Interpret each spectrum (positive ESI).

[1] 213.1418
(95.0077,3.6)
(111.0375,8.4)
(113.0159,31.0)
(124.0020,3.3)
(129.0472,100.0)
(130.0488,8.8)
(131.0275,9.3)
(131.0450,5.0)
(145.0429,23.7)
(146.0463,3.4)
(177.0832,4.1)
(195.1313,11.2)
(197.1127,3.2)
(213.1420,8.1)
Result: Precursor loses H2O to 195.1313. Ranked ion formulas (unconfirmed): C11H21N2S+, score 0.08. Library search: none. It comes off at 222 s.

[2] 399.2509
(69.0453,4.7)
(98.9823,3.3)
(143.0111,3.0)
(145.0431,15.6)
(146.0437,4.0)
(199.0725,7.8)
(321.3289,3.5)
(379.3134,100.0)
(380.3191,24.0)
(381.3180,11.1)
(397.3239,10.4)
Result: Composition C18H40O7P+; not identified further. Much of the strong signal is not assigned to this ion. It comes off at 408 s.

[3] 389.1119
(149.0443,5.8)
(155.0170,6.3)
(167.0568,14.8) (C8H9NO3+•)
(171.0088,9.5)
(172.9978,5.7)
(182.1411,6.3)
(212.1490,10.8)
(221.1497,38.7)
(223.0649,36.4) (C11H10FNO3+•)
(224.0628,11.8)
(225.0423,100.0) (C13H7NO3+•)
(226.0419,19.7)
(227.0366,8.5)
(232.1335,8.2)
(233.1405,11.6)
(242.1455,27.3)
(246.9957,5.4)
(251.1514,8.7)
(283.0340,10.1) (C12H6F3N2O3+ (loss of C8H10))
(285.0174,7.5)
(299.0609,39.2) (C16H9F2N2O2+ (loss of C4H7FO))
(300.0633,12.9)
(350.2677,5.7)
(359.2845,25.6)
(359.7846,14.1)
(360.2872,5.5)
(368.2884,41.3)
(368.7896,16.6)
(369.2877,5.8)
(387.2618,6.3)
Result: Tentative composition C20H16F3N2O3+. It comes off at 422 s.

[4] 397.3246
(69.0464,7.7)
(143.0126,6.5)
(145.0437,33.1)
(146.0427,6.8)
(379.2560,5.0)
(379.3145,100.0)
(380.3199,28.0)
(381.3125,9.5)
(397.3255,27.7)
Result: Precursor loses H2O to 379.3145. Ranked ion formulas (unconfirmed): C23H45N2OS+, score 0.23. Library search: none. It comes off at 423 s.

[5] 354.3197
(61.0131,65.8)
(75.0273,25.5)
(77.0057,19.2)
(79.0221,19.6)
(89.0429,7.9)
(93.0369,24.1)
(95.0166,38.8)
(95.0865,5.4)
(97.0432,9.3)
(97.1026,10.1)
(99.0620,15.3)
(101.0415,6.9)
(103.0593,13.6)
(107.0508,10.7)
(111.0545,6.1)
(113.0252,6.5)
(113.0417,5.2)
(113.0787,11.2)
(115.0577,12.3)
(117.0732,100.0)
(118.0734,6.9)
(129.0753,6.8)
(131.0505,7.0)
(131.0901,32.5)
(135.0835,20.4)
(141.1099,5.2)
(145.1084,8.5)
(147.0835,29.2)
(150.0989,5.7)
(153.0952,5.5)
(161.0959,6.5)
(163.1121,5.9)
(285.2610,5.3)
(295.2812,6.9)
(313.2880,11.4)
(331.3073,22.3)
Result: Low-mass fragments fit 111.0545 C5H7N2O+. No confident formula. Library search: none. It comes off at 475 s.

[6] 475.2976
(153.0010,6.0)
(155.0219,7.8)
(171.0137,26.2)
(235.1321,11.6)
(251.0471,75.0) (C12H12O4P+)
(252.0495,7.9)
(262.1746,5.5)
(269.0623,5.6)
(307.1107,100.0) (C16H20O4P+ (loss of C12H24))
(308.1146,19.7)
(363.1730,92.0) (C20H28O4P+ (loss of C8H16))
(364.1791,18.0)
(418.3263,6.5)
(419.2302,5.7)
(473.3165,11.0)
Result: Likely formula C28H43O4P ([M+H]+, ion C28H44O4P+). It comes off at 498 s.
Possible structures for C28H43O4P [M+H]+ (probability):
- bis(2,4-ditert-butylphenyl) hydrogen phosphate, CC(C)(C)c1ccc(OP(=O)(O)Oc2ccc(C(C)(C)C)cc2C(C)(C)C)c(C(C)(C)C)c1, p=0.30
- bis(2,6-ditert-butylphenyl) hydrogen phosphate, CC(C)(C)c1cccc(C(C)(C)C)c1OP(=O)(O)Oc1c(C(C)(C)C)cccc1C(C)(C)C, p=0.07
- CC(C)(C)CC(C)(C)c1ccc(OP(=O)(O)Oc2ccc(C(C)(C)CC(C)(C)C)cc2)cc1, p=0.04
- bis(3,5-ditert-butylphenyl) hydrogen phosphate, CC(C)(C)c1cc(OP(=O)(O)Oc2cc(C(C)(C)C)cc(C(C)(C)C)c2)cc(C(C)(C)C)c1, p=0.03
- something else, p=0.56

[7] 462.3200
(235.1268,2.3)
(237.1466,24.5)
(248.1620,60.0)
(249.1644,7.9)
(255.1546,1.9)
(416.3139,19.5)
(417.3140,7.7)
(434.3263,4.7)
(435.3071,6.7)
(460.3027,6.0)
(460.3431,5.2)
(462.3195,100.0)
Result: Precursor loses HCN to 435.3071, CH2O2 to 416.3139. Ranked ion formulas (unconfirmed): C25H45NNaO5+, score 0.08. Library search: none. It comes off at 505 s.

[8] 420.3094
(165.1670,3.3)
(171.0120,4.5)
(248.1613,100.0) (C13H23NNaO2+ (loss of C10H20O2))
(249.1679,21.0)
(374.3048,7.2) (C22H41NNaO2+ (loss of CH2O2))
(418.3297,10.3)
(420.3084,80.0) (C23H43NNaO4+ (precursor))
Result: Tentative composition C23H43NNaO4+. It comes off at 538 s.

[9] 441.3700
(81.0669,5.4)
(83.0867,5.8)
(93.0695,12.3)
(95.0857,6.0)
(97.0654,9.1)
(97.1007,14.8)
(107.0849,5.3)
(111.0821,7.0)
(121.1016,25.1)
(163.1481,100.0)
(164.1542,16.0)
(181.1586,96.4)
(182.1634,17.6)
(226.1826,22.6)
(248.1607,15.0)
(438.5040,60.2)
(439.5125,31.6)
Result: Low-mass fragments fit 163.1481 C12H19+, 121.1016 C9H13+, 107.0849 C8H11+, 97.1007 C7H13+, 97.0654 C6H9O+, 95.0857 C7H11+, 93.0695 C7H9+. No confident formula. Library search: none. It comes off at 548 s.

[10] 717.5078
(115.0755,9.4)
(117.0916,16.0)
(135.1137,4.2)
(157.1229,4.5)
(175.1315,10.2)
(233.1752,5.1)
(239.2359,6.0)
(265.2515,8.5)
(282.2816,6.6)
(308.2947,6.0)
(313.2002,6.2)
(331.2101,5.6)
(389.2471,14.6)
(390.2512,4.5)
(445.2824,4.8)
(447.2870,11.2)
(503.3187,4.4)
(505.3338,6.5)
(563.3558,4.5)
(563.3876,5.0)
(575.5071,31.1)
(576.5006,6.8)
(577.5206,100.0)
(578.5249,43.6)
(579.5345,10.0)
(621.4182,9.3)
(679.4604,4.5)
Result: Low-mass fragments fit 117.0916 C6H13O2+, 115.0755 C6H11O2+. No confident formula. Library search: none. It comes off at 555 s.

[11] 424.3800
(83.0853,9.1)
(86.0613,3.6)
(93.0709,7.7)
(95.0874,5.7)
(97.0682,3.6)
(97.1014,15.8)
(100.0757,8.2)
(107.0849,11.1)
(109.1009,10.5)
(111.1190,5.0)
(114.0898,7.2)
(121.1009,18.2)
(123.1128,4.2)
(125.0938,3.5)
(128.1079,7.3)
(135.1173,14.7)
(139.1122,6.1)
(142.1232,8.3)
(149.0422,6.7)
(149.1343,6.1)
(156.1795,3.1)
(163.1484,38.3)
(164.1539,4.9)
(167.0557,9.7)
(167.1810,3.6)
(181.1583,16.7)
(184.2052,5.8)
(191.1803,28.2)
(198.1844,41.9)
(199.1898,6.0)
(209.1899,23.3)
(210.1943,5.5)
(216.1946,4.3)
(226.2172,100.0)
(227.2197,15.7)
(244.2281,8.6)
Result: Ranked ion formulas (unconfirmed): C26H50NO3+, score 0.77. If right, neutral C26H49NO3, [M+H]+. Assuming C26H50NO3+: fragments: 244.2281 C14H30NO2+, 226.2172 C14H28NO+, 216.1946 C12H26NO2+, 209.1899 C14H25O+, 198.1844 C12H24NO+, 191.1803 C14H23+, 184.2052 C12H26N+, 181.1583 C12H21O+, 163.1484 C12H19+, 142.1232 C8H16NO+, 139.1122 C9H15O+, 135.1173 C10H15+, 128.1079 C7H14NO+, 121.1009 C9H13+, 109.1009 C8H13+, 107.0849 C8H11+, 100.0757 C5H10NO+, 97.1014 C7H13+, 83.0853 C6H11+. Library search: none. It comes off at 559 s.

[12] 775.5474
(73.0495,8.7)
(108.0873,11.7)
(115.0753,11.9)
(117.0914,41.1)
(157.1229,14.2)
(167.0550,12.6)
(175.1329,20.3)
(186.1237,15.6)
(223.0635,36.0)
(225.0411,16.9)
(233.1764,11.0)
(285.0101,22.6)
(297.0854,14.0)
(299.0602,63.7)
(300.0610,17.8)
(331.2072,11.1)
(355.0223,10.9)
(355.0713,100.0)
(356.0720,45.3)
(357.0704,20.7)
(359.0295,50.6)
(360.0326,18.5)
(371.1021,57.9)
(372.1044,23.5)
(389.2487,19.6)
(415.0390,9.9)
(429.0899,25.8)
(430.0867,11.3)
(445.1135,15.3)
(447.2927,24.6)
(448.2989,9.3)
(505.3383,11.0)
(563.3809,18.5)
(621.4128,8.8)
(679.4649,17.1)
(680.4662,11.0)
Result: Reads as siloxane background ion. It comes off at 576 s.

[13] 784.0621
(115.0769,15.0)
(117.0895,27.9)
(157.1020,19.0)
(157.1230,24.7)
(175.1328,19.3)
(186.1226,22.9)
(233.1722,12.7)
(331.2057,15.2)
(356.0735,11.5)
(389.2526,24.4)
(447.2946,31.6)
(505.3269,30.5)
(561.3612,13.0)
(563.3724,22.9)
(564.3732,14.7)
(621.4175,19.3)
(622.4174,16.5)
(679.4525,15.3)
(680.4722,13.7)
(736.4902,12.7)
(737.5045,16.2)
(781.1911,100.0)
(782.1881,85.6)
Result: Low-mass fragments fit 157.1230 C9H17O2+, 157.1020 C12H13+. No confident formula. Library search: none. It comes off at 578 s.

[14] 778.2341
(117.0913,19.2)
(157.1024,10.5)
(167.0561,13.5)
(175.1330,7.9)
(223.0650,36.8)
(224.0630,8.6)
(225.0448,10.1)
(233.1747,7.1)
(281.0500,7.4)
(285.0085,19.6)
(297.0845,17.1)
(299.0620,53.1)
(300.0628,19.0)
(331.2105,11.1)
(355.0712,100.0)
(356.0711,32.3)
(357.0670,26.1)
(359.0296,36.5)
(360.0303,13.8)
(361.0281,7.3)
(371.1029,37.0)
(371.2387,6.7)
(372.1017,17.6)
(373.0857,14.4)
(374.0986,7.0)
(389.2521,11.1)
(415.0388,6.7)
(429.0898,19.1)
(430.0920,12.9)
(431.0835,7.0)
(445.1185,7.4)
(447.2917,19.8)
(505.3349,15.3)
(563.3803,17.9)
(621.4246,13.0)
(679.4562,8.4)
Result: Reads as siloxane background ion. It comes off at 579 s.

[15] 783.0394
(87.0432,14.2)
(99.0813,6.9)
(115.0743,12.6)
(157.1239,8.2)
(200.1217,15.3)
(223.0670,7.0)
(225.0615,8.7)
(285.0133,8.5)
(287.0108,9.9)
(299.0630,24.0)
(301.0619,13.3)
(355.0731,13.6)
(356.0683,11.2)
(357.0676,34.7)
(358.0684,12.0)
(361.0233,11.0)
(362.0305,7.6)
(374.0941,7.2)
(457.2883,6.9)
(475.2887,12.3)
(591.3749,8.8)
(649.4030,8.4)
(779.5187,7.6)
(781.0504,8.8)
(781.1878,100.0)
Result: Low-mass fragments fit 99.0813 C6H11O+, 87.0432 C4H7O2+. No confident formula. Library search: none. It comes off at 596 s.

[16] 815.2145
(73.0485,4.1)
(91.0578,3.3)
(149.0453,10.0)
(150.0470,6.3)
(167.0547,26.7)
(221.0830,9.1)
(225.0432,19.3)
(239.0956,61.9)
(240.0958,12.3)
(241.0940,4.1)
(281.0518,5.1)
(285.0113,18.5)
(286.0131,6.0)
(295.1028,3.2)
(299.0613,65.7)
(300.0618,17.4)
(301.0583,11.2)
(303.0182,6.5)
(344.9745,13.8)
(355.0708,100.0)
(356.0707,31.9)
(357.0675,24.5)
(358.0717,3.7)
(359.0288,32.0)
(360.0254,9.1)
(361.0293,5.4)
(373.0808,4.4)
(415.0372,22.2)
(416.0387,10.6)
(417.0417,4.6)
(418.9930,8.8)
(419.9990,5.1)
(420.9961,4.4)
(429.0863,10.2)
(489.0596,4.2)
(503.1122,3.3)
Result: Reads as siloxane background ion. It comes off at 628 s.

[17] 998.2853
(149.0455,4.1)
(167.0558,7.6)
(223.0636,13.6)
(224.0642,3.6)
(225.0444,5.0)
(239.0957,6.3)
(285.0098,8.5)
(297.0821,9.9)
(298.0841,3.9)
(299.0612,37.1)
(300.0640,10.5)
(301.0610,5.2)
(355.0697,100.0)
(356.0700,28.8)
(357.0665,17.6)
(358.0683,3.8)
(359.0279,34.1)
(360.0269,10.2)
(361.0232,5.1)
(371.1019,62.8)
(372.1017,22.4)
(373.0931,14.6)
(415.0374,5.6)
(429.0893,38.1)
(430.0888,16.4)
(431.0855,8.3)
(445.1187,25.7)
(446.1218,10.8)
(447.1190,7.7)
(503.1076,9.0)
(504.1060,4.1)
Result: Reads as siloxane background ion. It comes off at 690 s.

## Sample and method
Instrument: maXis
Method: C18 LC-MS/MS positive mode, maXis
Run type: blank
Title: Leptospira-media-test
Tags: Leptospira media
